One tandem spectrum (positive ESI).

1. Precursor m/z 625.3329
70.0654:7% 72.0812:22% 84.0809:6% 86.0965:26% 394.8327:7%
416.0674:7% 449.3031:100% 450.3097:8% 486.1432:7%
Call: Precursor loses C6H8O6 to 449.3031. Low-mass fragments fit 86.0965 C5H12N+, 84.0809 C5H10N+, 72.0812 C4H10N+, 70.0654 C4H8N+. Candidate ion formulas, none certain: C31H49N2O11+, score 0.17. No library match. Elutes at 6.3 min.

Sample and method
Organism or sample type: Mus musculus
MS platform: Q Exactive
Study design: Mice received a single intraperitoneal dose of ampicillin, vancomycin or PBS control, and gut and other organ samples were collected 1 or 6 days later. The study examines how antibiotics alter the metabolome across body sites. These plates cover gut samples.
Material: duodenum
Method: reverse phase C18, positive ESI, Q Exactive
Extract: methanol-water (1:1)
Study: ABX 3D Mouse Plates 1-16
